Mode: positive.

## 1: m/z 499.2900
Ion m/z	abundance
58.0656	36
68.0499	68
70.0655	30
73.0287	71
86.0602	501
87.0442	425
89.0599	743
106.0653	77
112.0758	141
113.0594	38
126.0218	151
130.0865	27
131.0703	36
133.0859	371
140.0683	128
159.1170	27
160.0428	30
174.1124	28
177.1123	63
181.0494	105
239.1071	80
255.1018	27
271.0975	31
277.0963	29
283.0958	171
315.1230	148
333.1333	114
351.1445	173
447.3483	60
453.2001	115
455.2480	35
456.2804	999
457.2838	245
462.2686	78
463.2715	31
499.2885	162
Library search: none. No confident formula. Small ions: 106.0653 C7H8N+, 89.0599 C4H9O2+, 87.0442 C4H7O2+, 86.0602 C4H8NO+, 73.0287 C3H5O2+, 68.0499 C4H6N+. It comes off at 1.9 min.

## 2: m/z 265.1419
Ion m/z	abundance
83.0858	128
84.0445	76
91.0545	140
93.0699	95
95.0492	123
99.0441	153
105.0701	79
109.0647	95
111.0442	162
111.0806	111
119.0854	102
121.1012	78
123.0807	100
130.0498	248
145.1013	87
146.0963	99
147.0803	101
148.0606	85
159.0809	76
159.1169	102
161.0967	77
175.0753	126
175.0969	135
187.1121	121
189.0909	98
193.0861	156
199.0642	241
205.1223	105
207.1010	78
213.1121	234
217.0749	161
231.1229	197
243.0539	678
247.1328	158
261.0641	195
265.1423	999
Tentative composition C15H21O4+. This scan alone may not settle the call. It comes off at 1.9 min.
Peak formulas, by exact mass: m/z 83.0858 C6H11+; m/z 91.0545 C7H7+; m/z 93.0699 C7H9+; m/z 95.0492 C6H7O+; m/z 99.0441 C5H7O2+; m/z 105.0701 C8H9+; m/z 109.0647 C7H9O+; m/z 111.0442 C6H7O2+; m/z 111.0806 C7H11O+; m/z 119.0854 C9H11+; m/z 121.1012 C9H13+; m/z 123.0807 C8H11O+; m/z 145.1013 C11H13+; m/z 147.0803 C10H11O+; m/z 159.0809 C11H11O+; m/z 159.1169 C12H15+; m/z 161.0967 C11H13O+; m/z 175.0753 C11H11O2+ loss of C4H10O2; m/z 175.0969 C8H15O4+ loss of C7H6; m/z 187.1121 C13H15O+ loss of C2H6O3; m/z 189.0909 C12H13O2+ loss of C3H8O2; m/z 193.0861 C11H13O3+ loss of C4H8O; m/z 205.1223 C13H17O2+ loss of C2H4O2; m/z 207.1010 C12H15O3+ loss of C3H6O; m/z 213.1121 C11H17O4+ loss of C4H4; m/z 247.1328 C15H19O3+ loss of H2O; m/z 265.1423 precursor

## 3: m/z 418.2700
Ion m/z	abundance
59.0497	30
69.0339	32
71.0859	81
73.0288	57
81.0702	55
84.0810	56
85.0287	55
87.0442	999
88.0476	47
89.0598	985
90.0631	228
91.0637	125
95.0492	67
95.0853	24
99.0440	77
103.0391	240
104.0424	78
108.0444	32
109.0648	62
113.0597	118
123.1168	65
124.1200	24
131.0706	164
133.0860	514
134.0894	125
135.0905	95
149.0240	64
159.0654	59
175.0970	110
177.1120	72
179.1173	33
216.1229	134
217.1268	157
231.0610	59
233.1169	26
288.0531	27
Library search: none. No confident formula. Small ions: 131.0706 C6H11O3+, 123.1168 C9H15+, 103.0391 C4H7O3+, 89.0598 C4H9O2+, 87.0442 C4H7O2+, 85.0287 C4H5O2+, 84.0810 C5H10N+, 81.0702 C6H9+, 73.0288 C3H5O2+, 71.0859 C5H11+. It comes off at 1.9 min.

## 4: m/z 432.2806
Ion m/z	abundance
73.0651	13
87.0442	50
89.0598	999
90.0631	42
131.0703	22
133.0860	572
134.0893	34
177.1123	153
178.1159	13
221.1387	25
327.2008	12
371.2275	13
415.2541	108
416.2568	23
[M+NH4]+ of C18H38O10, probably Nonaethylene glycol, OCCOCCOCCOCCOCCOCCOCCOCCOCCO. Class: Organooxygen compounds. It comes off at 1.9 min.
Chance of each structure for C18H38O10 [M+NH4]+: Nonaethylene glycol, OCCOCCOCCOCCOCCOCCOCCOCCOCCO (0.88); something else (0.12)
Peak formulas, by exact mass: m/z 87.0442 C4H7O2+; m/z 89.0598 C4H9O2+ (*CCOCCO); m/z 133.0860 C6H13O3+ (*CCOCCOCCO); m/z 177.1123 C8H17O4+ (*CCOCCOCCOCCO); m/z 415.2541 C18H39O10+ loss of NH3

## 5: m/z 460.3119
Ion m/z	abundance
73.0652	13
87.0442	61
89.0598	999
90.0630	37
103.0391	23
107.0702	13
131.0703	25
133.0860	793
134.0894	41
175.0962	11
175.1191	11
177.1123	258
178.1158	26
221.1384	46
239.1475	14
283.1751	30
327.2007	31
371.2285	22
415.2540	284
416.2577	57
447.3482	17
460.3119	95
[M+NH4]+ of C20H42O10; best candidate, uncertain: PEG-10EO, CCOCCOCCOCCOCCOCCOCCOCCOCCOCCO. Class: Organooxygen compounds. It comes off at 1.9 min.
Chance of each structure for C20H42O10 [M+NH4]+: PEG-10EO, CCOCCOCCOCCOCCOCCOCCOCCOCCOCCO (0.55); something else (0.45)
Peak formulas, by exact mass: m/z 87.0442 C4H7O2+; m/z 89.0598 C4H9O2+; m/z 133.0860 C6H13O3+; m/z 177.1123 C8H17O4+; m/z 221.1384 C10H21O5+; m/z 415.2540 C18H39O10+ loss of C2H7N; m/z 460.3119 precursor

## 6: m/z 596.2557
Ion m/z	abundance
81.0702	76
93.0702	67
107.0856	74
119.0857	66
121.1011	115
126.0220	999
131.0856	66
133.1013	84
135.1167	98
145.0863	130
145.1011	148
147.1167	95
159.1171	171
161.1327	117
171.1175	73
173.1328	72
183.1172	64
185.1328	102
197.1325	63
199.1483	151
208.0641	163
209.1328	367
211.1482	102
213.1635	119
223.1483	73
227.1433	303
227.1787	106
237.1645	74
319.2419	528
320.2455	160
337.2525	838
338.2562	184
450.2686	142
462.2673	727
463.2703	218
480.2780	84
[M+H]+ of C26H45NO10S2; a weak lead is 3-Sulfocholyltaurine, CC(CCC(=O)NCCS(=O)(=O)O)C1CCC2C3C(O)CC4CC(OS(=O)(=O)O)CCC4(C)C3CC(O)C12C or something close to it. It comes off at 1.9 min.
Chance of each structure for C26H45NO10S2 [M+H]+: 3-Sulfocholyltaurine, CC(CCC(=O)NCCS(=O)(=O)O)C1CCC2C3C(O)CC4CC(OS(=O)(=O)O)CCC4(C)C3CC(O)C12C (0.40); CC(CCC(=O)NCCS(=O)(=O)O)C1CCC2C3C(OS(=O)(=O)O)CC4CC(O)CCC4(C)C3CC(O)C12C (0.13); CC(CCC(=O)NCCS(=O)(=O)O)C1CCC2C3C(OS(=O)(=O)O)C(O)C4CC(O)CCC4(C)C3CCC12C (0.06); something else (0.41)
Peak formulas, by exact mass: m/z 81.0702 C6H9+; m/z 93.0702 C7H9+; m/z 107.0856 C8H11+; m/z 119.0857 C9H11+; m/z 121.1011 C9H13+; m/z 126.0220 C2H8NO3S+; m/z 131.0856 C10H11+; m/z 133.1013 C10H13+; m/z 135.1167 C10H15+; m/z 145.0863 C7H13O3+; m/z 145.1011 C11H13+; m/z 147.1167 C11H15+; m/z 159.1171 C12H15+; m/z 161.1327 C12H17+; m/z 171.1175 C13H15+; m/z 173.1328 C13H17+; m/z 183.1172 C14H15+; m/z 185.1328 C14H17+; m/z 197.1325 C15H17+; m/z 199.1483 C15H19+; m/z 208.0641 C7H14NO4S+; m/z 209.1328 C16H17+; m/z 211.1482 C16H19+; m/z 213.1635 C16H21+; m/z 223.1483 C17H19+; m/z 227.1433 C16H19O+; m/z 227.1787 C17H23+; m/z 237.1645 C18H21+; m/z 319.2419 C24H31+; m/z 337.2525 C24H33O+; m/z 462.2673 C22H40NO9+; m/z 480.2780 C22H42NO10+

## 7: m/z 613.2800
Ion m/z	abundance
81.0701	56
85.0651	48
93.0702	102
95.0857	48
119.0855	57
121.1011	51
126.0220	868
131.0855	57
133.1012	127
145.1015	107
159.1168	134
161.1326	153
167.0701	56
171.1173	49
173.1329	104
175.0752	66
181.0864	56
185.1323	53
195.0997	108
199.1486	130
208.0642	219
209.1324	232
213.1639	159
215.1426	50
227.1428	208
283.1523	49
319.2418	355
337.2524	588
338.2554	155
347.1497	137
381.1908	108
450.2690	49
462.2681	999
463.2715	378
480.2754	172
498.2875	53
[M+NH4]+ of C26H45NO10S2; a weak lead is 3-Sulfocholyltaurine, CC(CCC(=O)NCCS(=O)(=O)O)C1CCC2C3C(O)CC4CC(OS(=O)(=O)O)CCC4(C)C3CC(O)C12C or something close to it. It comes off at 1.9 min.
Chance of each structure for C26H45NO10S2 [M+NH4]+: 3-Sulfocholyltaurine, CC(CCC(=O)NCCS(=O)(=O)O)C1CCC2C3C(O)CC4CC(OS(=O)(=O)O)CCC4(C)C3CC(O)C12C (0.14); CC(CCC(=O)NCCS(=O)(=O)O)C1CCC2C3C(OS(=O)(=O)O)CC4CC(O)CCC4(C)C3CC(O)C12C (0.14); CC(CCC(=O)NCCS(=O)(=O)O)C1CCC2C3C(O)CC4CC(O)CCC4(C)C3CC(OS(=O)(=O)O)C12C (in silico) (0.03); something else (0.69)
Peak formulas, by exact mass: m/z 81.0701 C6H9+; m/z 85.0651 C5H9O+; m/z 93.0702 C7H9+; m/z 95.0857 C7H11+; m/z 119.0855 C9H11+; m/z 121.1011 C9H13+; m/z 126.0220 C2H8NO3S+; m/z 131.0855 C10H11+; m/z 133.1012 C10H13+; m/z 145.1015 C11H13+; m/z 159.1168 C12H15+; m/z 161.1326 C12H17+; m/z 167.0701 C9H11O3+; m/z 171.1173 C13H15+; m/z 173.1329 C13H17+; m/z 175.0752 C11H11O2+; m/z 181.0864 C10H13O3+; m/z 185.1323 C14H17+; m/z 195.0997 C7H19N2S2+; m/z 199.1486 C15H19+; m/z 208.0642 C7H14NO4S+; m/z 213.1639 C16H21+; m/z 215.1426 C15H19O+; m/z 227.1428 C16H19O+; m/z 347.1497 C11H27N2O8S+; m/z 462.2681 C22H40NO9+

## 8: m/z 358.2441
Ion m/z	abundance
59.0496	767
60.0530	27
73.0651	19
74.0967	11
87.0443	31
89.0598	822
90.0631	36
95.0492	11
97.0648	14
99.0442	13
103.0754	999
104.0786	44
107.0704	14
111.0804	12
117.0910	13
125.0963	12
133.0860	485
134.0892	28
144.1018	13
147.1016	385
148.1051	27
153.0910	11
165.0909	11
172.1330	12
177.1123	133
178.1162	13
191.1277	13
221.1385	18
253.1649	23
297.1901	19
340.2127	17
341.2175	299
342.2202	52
[M+NH4]+ of C15H32O8, probably COCCOCCOCCOCCOCCOCCOCCO. It comes off at 1.9 min.
Chance of each structure for C15H32O8 [M+NH4]+: COCCOCCOCCOCCOCCOCCOCCO (0.75); something else (0.25)
Peak formulas, by exact mass: m/z 59.0496 C3H7O+; m/z 89.0598 C4H9O2+; m/z 103.0754 C5H11O2+ (*CCOCCOC); m/z 133.0860 C6H13O3+; m/z 147.1016 C7H15O3+ (*CCOCCOCCOC); m/z 177.1123 C8H17O4+; m/z 341.2175 C15H33O8+ loss of NH3

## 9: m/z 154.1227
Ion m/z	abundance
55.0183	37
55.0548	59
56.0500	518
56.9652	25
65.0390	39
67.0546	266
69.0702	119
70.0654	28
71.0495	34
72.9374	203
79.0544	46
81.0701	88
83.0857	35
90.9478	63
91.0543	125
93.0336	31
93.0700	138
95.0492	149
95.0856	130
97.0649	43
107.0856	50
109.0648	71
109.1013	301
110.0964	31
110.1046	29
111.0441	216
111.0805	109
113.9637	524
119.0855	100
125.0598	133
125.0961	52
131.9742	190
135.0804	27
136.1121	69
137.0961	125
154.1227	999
The ion is C9H16NO+. It comes off at 2.0 min.
Peak formulas, by exact mass: m/z 55.0183 C3H3O+ loss of C6H13N; m/z 55.0548 C4H7+ loss of C5H9NO; m/z 56.0500 C3H6N+ loss of C6H10O; m/z 65.0390 C5H5+ loss of C4H11NO; m/z 67.0546 C5H7+ loss of C4H9NO; m/z 69.0702 C5H9+ loss of C4H7NO; m/z 70.0654 C4H8N+ loss of C5H8O; m/z 71.0495 C4H7O+ loss of C5H9N; m/z 79.0544 C6H7+ loss of C3H9NO; m/z 81.0701 C6H9+ loss of C3H7NO; m/z 83.0857 C6H11+ loss of C3H5NO; m/z 91.0543 C7H7+ loss of C2H9NO; m/z 93.0700 C7H9+ loss of C2H7NO; m/z 95.0492 C6H7O+ loss of C3H9N; m/z 95.0856 C7H11+ loss of C2H5NO; m/z 97.0649 C6H9O+ loss of C3H7N; m/z 107.0856 C8H11+ loss of CH5NO; m/z 109.0648 C7H9O+ loss of C2H7N; m/z 109.1013 C8H13+ loss of CH3NO; m/z 110.0964 C7H12N+ loss of C2H4O; m/z 111.0805 C7H11O+ loss of C2H5N; m/z 119.0855 C9H11+ loss of H2O + NH3; m/z 125.0961 C8H13O+ loss of CH3N; m/z 136.1121 C9H14N+ loss of H2O; m/z 137.0961 C9H13O+ loss of NH3; m/z 154.1227 precursor

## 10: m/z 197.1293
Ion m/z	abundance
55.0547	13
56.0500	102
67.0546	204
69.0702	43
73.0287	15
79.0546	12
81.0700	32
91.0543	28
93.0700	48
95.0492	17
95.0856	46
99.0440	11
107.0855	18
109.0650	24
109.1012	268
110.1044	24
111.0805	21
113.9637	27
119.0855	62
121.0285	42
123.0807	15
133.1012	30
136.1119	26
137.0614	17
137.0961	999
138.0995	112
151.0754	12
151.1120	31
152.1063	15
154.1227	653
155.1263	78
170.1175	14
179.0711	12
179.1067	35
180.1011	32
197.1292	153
Likely formula C10H16N2O2 ([M+H]+, ion C10H17N2O2+). It comes off at 2.0 min.
Peak formulas, by exact mass: m/z 56.0500 C3H6N+; m/z 67.0546 C5H7+; m/z 69.0702 C5H9+; m/z 93.0700 C7H9+; m/z 95.0856 C7H11+; m/z 109.1012 C8H13+ loss of C2H4N2O2; m/z 119.0855 C9H11+ loss of CH6N2O2; m/z 137.0961 C9H13O+ loss of CH4N2O; m/z 154.1227 C9H16NO+ loss of HNCO; m/z 197.1292 precursor

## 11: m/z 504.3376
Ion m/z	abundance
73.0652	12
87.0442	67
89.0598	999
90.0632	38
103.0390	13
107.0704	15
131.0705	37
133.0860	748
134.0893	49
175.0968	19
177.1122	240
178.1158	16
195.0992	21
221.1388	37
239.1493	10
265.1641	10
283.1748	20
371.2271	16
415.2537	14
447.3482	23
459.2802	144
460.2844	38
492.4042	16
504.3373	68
[M+NH4]+ of C22H46O11; best candidate, uncertain: CCOCCOCCOCCOCCOCCOCCOCCOCCOCCOCCO. Class: Organooxygen compounds. It comes off at 2.0 min.
Chance of each structure for C22H46O11 [M+NH4]+: CCOCCOCCOCCOCCOCCOCCOCCOCCOCCOCCO (0.64); OCCOCCOCCOCCOCCCCOCCOCCOCCOCCOCCO (0.03); something else (0.33)
Peak formulas, by exact mass: m/z 87.0442 C4H7O2+; m/z 89.0598 C4H9O2+; m/z 133.0860 C6H13O3+; m/z 177.1122 C8H17O4+; m/z 459.2802 C20H43O11+ loss of C2H7N; m/z 504.3373 precursor

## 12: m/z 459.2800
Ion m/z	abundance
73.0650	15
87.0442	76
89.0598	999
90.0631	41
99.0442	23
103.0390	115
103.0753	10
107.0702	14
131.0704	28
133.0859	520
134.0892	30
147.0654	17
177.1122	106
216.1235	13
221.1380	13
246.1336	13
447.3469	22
[M+H]+ of C20H42O11, probably decaethylene glycol, OCCOCCOCCOCCOCCOCCOCCOCCOCCOCCO. Class: Organooxygen compounds. It comes off at 2.0 min.
Chance of each structure for C20H42O11 [M+H]+: decaethylene glycol, OCCOCCOCCOCCOCCOCCOCCOCCOCCOCCO (0.77); something else (0.23)
Peak formulas, by exact mass: m/z 87.0442 C4H7O2+; m/z 89.0598 C4H9O2+ (*CCOCCO); m/z 103.0390 C4H7O3+; m/z 133.0859 C6H13O3+ (*CCOCCOCCO); m/z 177.1122 C8H17O4+ (*CCOCCOCCOCCO)

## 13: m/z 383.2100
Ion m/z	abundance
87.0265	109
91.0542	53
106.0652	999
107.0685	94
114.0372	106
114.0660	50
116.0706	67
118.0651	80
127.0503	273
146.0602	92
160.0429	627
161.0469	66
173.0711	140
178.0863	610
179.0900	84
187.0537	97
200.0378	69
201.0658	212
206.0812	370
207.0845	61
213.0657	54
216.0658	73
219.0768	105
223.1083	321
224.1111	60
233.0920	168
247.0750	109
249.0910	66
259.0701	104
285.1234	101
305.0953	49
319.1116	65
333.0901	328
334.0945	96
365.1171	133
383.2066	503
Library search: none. No confident formula. Small ions: 127.0503 C5H7N2O2+, 118.0651 C8H8N+, 116.0706 C5H10NO2+, 114.0660 C4H8N3O+, 106.0652 C7H8N+, 91.0542 C7H7+. It comes off at 2.0 min.

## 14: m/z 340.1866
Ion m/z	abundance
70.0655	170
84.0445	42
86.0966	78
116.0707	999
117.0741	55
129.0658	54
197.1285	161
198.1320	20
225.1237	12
[M+H]+ of C16H25N3O5; a weak lead is CCC(C)C(NC(=O)C1CCC(=O)N1)C(=O)N1CCCC1C(=O)O or something close to it. It comes off at 2.0 min.
Chance of each structure for C16H25N3O5 [M+H]+: CCC(C)C(NC(=O)C1CCC(=O)N1)C(=O)N1CCCC1C(=O)O (0.60); CC(C)CC(NC(=O)C1CCC(=O)N1)C(=O)N1CCCC1C(=O)O (0.11); something else (0.29)
Peak formulas, by exact mass: m/z 70.0655 C4H8N+; m/z 84.0445 C4H6NO+; m/z 86.0966 C5H12N+; m/z 116.0707 C5H10NO2+; m/z 129.0658 C5H9N2O2+; m/z 197.1285 C10H17N2O2+

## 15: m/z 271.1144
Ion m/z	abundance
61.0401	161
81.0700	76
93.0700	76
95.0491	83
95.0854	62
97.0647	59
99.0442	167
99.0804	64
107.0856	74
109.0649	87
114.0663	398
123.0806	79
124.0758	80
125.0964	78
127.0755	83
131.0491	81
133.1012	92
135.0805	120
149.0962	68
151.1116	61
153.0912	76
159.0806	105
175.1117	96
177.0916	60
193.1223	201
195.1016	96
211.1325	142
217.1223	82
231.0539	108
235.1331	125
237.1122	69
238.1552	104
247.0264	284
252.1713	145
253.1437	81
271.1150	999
Tentative composition C11H20NaO6+. This ion alone may not settle the call. It comes off at 2.0 min.

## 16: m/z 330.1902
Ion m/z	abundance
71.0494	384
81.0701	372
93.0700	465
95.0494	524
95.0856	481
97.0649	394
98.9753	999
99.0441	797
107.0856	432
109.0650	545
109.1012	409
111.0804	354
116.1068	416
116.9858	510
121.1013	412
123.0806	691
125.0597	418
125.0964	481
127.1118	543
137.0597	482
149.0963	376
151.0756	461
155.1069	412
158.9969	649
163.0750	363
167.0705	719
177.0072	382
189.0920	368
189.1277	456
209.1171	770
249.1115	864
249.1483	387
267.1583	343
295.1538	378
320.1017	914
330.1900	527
Reads as calcium adduct ion (CaC11H31N4O3Na+). It comes off at 2.0 min.

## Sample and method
Species: Homo sapiens
MS platform: Q Exactive
Study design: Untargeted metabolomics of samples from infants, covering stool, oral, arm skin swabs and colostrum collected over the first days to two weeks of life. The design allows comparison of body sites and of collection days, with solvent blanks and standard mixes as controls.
Material: feces
Extract: ethanol-water (9:1)
Method: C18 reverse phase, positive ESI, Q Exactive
Keywords: SEED, untargeted metabolomics, fecal
MassIVE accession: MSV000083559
